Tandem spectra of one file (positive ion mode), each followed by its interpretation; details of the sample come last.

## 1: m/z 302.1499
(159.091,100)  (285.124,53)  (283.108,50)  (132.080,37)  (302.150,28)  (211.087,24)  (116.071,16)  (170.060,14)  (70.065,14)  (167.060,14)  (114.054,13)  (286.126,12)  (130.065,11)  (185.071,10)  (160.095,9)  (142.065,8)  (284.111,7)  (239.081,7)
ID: Likely trp-pro, NC(Cc1c[nH]c2ccccc12)C(=O)N1CCCC1C(=O)O or a close isomer (C16H19N3O3, [M+H]+). Class: Carboxylic acids and derivatives. Retention time: 3.8 min.
Ranked candidates for C16H19N3O3 [M+H]+: trp-pro, NC(Cc1c[nH]c2ccccc12)C(=O)N1CCCC1C(=O)O 85%; not listed 15%
Assigned peaks: 70.065: C4H8N+; 114.054: C5H8NO2+; 116.071: C5H10NO2+; 130.065: C9H8N+; 132.080: C9H10N+; 142.065: C10H8N+; 159.091: C10H11N2+; 167.060: C11H7N2+; 170.060: C11H8NO+; 185.071: C11H9N2O+; 211.087: C13H11N2O+ (C3H9NO2 lost); 239.081: C14H11N2O2+ (C2H9NO lost); 285.124: C16H17N2O3+ (NH3 lost); 302.150: C16H20N3O3+ (precursor)

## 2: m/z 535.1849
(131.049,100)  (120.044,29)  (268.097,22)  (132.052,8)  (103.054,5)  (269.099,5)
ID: By mass alone: 103.054 C8H7+. Ranked ion formulas (unconfirmed): C24H31N4O8S+ (score 0.22, explains 85%). Retention time: 9.4 min.

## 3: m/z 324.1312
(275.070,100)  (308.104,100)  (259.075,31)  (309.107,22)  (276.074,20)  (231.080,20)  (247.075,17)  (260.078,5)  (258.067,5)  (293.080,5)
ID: Likely formula C20H18O4 ([M+H]+, ion C20H19O4+). Class: Benzene and substituted derivatives. The selected precursor is its M+1 isotope peak. Retention time: 9.8 min.

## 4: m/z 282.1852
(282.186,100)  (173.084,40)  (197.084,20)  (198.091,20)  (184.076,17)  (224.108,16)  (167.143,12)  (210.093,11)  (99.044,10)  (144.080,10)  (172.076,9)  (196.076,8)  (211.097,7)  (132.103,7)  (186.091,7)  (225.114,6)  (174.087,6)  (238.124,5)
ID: Ranked ion formulas (unconfirmed): C19H24NO+ (score 0.78, explains 52%). If right, neutral C19H23NO, [M+H]+. Assuming C19H24NO+: assigned ions: 224.108 C15H14NO+, 198.091 C13H12NO+, 196.076 C13H10NO+, 186.091 C12H12NO+, 184.076 C12H10NO+, 172.076 C11H10NO+, 167.143 C11H19O+, 144.080 C10H10N+. Retention time: 10.5 min.

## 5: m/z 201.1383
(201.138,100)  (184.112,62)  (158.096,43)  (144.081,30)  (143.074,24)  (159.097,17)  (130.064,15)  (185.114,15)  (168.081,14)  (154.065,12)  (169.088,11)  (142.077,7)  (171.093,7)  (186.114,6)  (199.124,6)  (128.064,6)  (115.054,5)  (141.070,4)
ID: Likely formula C13H16N2 ([M+H]+, ion C13H17N2+). Retention time: 4.6 min.
Assigned peaks: 115.054: C9H7+ (C4H10N2 lost); 130.064: C9H8N+ (C4H9N lost); 141.070: C11H9+ (C2H8N2 lost); 142.077: C11H10+•; 144.081: C10H10N+ (C3H7N lost); 158.096: C11H12N+ (C2H5N lost); 169.088: C12H11N+•; 171.093: C11H11N2+ (C2H6 lost); 184.112: C13H14N+ (NH3 lost); 201.138: C13H17N2+ (precursor)

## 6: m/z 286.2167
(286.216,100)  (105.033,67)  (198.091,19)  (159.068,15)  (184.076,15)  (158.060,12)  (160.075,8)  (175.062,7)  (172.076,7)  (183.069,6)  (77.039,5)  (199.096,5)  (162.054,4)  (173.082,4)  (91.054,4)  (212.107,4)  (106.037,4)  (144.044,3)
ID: Likely formula C19H27NO ([M+H]+, ion C19H28NO+). Class: Quinolines and derivatives. Retention time: 9.9 min.
Ranked candidates for C19H27NO [M+H]+: 2-Decyl-1H-quinolin-4-one, CCCCCCCCCCc1cc(=O)c2ccccc2[nH]1 18%; not listed 82%
Assigned peaks: 77.039: C6H5+; 91.054: C7H7+; 105.033: C7H5O+; 144.044: C9H6NO+; 158.060: C10H8NO+; 159.068: C10H9NO+•; 160.075: C10H10NO+; 172.076: C11H10NO+; 286.216: C19H28NO+ (precursor)

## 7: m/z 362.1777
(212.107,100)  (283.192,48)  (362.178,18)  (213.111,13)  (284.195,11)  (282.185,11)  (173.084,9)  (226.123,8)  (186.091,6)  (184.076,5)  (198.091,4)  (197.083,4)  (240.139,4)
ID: Ranked ion formulas (unconfirmed): C20H28NO3S+ (score 0.23, explains 74%). Retention time: 10.3 min.

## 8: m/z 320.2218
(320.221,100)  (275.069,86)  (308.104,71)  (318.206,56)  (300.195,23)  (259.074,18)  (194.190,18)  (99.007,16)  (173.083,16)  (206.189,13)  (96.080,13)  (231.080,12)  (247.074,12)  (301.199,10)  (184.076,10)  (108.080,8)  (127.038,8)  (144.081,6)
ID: By mass alone: 144.081 C10H10N+, 99.007 C4H3O3+, 96.080 C6H10N+. Retention time: 9.8 min.

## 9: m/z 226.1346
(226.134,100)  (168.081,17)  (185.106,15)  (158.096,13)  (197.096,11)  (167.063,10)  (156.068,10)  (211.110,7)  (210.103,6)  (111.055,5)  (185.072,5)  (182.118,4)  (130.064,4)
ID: By mass alone: 158.096 C11H12N+. Retention time: 5.2 min.

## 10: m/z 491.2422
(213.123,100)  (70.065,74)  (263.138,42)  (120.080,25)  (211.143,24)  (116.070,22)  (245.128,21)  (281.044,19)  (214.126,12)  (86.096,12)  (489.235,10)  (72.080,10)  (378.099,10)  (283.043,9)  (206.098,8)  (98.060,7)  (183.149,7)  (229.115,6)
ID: By mass alone: 120.080 C8H10N+, 116.070 C5H10NO2+, 98.060 C5H8NO+, 86.096 C5H12N+, 70.065 C4H8N+. Retention time: 4.9 min.

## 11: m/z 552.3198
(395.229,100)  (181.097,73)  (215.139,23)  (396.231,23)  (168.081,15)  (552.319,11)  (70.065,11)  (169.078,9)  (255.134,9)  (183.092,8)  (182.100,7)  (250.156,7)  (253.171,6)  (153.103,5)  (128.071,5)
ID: By mass alone: 153.103 C8H13N2O+, 70.065 C4H8N+. Retention time: 9.0 min.

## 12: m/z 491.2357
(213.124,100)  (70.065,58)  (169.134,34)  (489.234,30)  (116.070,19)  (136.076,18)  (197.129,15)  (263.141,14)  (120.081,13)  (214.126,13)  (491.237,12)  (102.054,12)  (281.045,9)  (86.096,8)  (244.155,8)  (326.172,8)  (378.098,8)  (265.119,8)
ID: By mass alone: 169.134 C9H17N2O+, 136.076 C8H10NO+, 120.081 C8H10N+, 116.070 C5H10NO2+, 86.096 C5H12N+, 70.065 C4H8N+. Ranked ion formulas (unconfirmed): C23H36N2NaO8+ (score 0.19, explains 77%). Retention time: 5.3 min.

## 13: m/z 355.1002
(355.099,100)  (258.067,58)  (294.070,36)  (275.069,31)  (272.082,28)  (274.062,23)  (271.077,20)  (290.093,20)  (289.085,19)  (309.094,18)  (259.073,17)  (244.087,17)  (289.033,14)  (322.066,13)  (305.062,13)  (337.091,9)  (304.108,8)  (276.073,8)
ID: Ion formula probably C18H13F2N4O2+. Retention time: 9.5 min.
Ranked candidates for C18H12F2N4O2 [M+H]+: COC(=O)c1c(N)n(-c2ccc(F)cc2F)c2nc3ccccc3nc12 32%; not listed 68%
Assigned peaks: 258.067: C13H9FN3O2+ (C5H4FN lost); 275.069: C16H9N3O2+•; 289.085: C17H11N3O2+•; 290.093: C17H12N3O2+ (CHF2N lost); 294.070: C16H8F2N4+•; 305.062: C17H7F2N4+ (CH6O2 lost); 309.094: C17H11F2N4+ (CH2O2 lost); 322.066: C17H8F2N4O+•; 355.099: C18H13F2N4O2+ (precursor)

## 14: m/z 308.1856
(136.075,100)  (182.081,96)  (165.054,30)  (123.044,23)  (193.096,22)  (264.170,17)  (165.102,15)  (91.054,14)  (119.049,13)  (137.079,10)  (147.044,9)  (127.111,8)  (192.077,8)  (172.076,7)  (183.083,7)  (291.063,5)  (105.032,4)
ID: Tentatively Tyr-C8:0, CCCCCCCC(=O)NC(Cc1ccc(O)cc1)C(=O)O (C17H25NO4, [M+H]+). Class: Carboxylic acids and derivatives. Retention time: 8.1 min.
Ranked candidates for C17H25NO4 [M+H]+: Tyr-C8:0, CCCCCCCC(=O)NC(Cc1ccc(O)cc1)C(=O)O 65%; not listed 35%
Assigned peaks: 91.054: C7H7+; 119.049: C8H7O+; 123.044: C7H7O2+; 127.111: C8H15O+; 136.075: C8H10NO+; 147.044: C9H7O2+; 165.054: C9H9O3+; 182.081: C9H12NO3+

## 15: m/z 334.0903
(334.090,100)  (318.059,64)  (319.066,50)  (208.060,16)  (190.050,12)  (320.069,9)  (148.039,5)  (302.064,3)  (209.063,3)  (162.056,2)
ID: Likely formula C20H15NO2S ([M+H]+, ion C20H16NO2S+). This scan alone may not settle the call. Retention time: 11.4 min.
Assigned peaks: 148.039: C8H6NO2+; 302.064: C19H12NOS+ (CH4O lost); 318.059: C19H12NO2S+ (CH4 lost); 319.066: C19H13NO2S+•; 334.090: C20H16NO2S+ (precursor)

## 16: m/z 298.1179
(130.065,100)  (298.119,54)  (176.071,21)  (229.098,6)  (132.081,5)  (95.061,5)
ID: Ion formula probably C16H16N3O3+. Retention time: 5.9 min.
Assigned peaks: 95.061: C5H7N2+; 130.065: C9H8N+; 132.081: C9H10N+; 176.071: C10H10NO2+; 229.098: C13H13N2O2+ (C3H3NO lost); 298.119: C16H16N3O3+ (precursor)

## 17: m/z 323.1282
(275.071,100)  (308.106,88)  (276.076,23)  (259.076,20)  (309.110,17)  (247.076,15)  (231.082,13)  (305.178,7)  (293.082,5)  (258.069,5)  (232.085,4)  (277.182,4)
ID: Likely formula C20H18O4 ([M+H]+, ion C20H19O4+). Retention time: 9.7 min.

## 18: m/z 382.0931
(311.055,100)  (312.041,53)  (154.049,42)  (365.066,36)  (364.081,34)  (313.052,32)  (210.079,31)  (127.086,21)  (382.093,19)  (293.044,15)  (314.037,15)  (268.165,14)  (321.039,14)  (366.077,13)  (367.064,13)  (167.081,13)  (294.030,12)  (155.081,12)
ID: Neutral losses: NH3 to 365.066. By mass alone: 167.081 C8H11N2O2+. Retention time: 1.2 min.

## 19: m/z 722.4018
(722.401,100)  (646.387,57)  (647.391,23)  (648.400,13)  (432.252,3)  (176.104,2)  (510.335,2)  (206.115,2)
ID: Ranked ion formulas (unconfirmed): C38H61NO10P+ (score 0.38, explains 100%). Retention time: 10.8 min.

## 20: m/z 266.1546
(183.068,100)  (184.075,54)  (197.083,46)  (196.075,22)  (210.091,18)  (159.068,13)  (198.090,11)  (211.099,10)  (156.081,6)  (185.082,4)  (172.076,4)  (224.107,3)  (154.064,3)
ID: Neutral losses: C4H8 to 210.091. Ranked ion formulas (unconfirmed): C18H20NO+ (score 0.68, explains 77%). If right, neutral C18H19NO, [M+H]+. Assuming C18H20NO+: fragments: 210.091 C14H12NO+, 196.075 C13H10NO+, 184.075 C12H10NO+, 156.081 C11H10N+. Retention time: 10.3 min.

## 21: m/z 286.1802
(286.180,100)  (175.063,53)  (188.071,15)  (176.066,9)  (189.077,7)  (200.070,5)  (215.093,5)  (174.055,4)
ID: Likely formula C18H23NO2 ([M+H]+, ion C18H24NO2+). Class: Quinolines and derivatives. Retention time: 9.5 min.
Assigned peaks: 174.055: C10H8NO2+; 175.063: C10H9NO2+•; 188.071: C11H10NO2+ (C7H14 lost); 200.070: C12H10NO2+ (C6H14 lost); 286.180: C18H24NO2+ (precursor)

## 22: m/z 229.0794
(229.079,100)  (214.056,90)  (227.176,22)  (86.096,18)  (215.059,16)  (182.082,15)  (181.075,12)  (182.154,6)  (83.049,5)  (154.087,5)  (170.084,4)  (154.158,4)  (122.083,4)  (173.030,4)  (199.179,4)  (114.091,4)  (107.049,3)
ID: Likely formula C13H12N2S ([M+H]+, ion C13H13N2S+). This scan alone may not settle the call. Retention time: 6.0 min.
Ranked candidates for C13H12N2S [M+H]+: 1-methylsulfanyl-9H-carbazol-2-amine, CSc1c(N)ccc2c1[nH]c1ccccc12 17%; 1-methyl-4-methylthio-beta-carboline, CSc1cnc(C)c2[nH]c3ccccc3c12 9%; 10-methyl-3-phenothiazinamine, CN1c2ccccc2Sc2cc(N)ccc21 4%; not listed 70%
Assigned peaks: 181.075: C12H9N2+ (CH4S lost); 214.056: C12H10N2S+•; 229.079: C13H13N2S+ (precursor)

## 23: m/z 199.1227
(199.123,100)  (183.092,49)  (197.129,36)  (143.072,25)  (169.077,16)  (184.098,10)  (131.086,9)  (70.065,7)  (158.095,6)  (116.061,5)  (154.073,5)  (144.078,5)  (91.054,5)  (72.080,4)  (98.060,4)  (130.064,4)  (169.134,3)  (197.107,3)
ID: Likely formula C13H14N2 ([M+H]+, ion C13H15N2+). Retention time: 6.4 min.
Assigned peaks: 70.065: C4H8N+; 72.080: C4H10N+; 91.054: C7H7+; 116.061: C9H8+•; 130.064: C9H8N+ (C4H7N lost); 131.086: C10H11+ (C3H4N2 lost); 143.072: C10H9N+•; 158.095: C11H12N+ (C2H3N lost); 169.077: C11H9N2+ (C2H6 lost); 183.092: C12H11N2+ (CH4 lost); 199.123: C13H15N2+ (precursor)

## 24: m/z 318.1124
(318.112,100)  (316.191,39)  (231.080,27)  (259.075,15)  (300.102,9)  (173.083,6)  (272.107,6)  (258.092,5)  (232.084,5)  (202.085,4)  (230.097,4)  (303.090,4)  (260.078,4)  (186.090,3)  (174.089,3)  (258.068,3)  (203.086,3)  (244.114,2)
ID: Ion formula probably C20H16NO3+. Retention time: 9.4 min.
Assigned peaks: 173.083: C11H11NO+•; 186.090: C12H12NO+; 203.086: C16H11+; 230.097: C17H12N+ (C3H4O3 lost); 231.080: C17H11O+ (C3H5NO2 lost); 258.092: C18H12NO+ (C2H4O2 lost); 259.075: C18H11O2+ (C2H5NO lost); 272.107: C19H14NO+ (CH2O2 lost); 300.102: C20H14NO2+ (H2O lost); 318.112: C20H16NO3+ (precursor)

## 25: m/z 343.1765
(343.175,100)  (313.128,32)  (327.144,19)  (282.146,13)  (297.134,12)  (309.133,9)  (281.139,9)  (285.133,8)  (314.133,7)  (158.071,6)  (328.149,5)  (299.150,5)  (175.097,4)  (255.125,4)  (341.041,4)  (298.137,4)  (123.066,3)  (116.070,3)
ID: By mass alone: 158.071 C9H8N3+, 123.066 C5H7N4+, 116.070 C5H10NO2+. Retention time: 5.0 min.

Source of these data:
Sample origin: Burkholderia thailandensis
Mass spectrometer: impact II
Sample metadata: material: bacterial culture extract
Keywords: microbeMAAST, Burkholderia, Virbrio
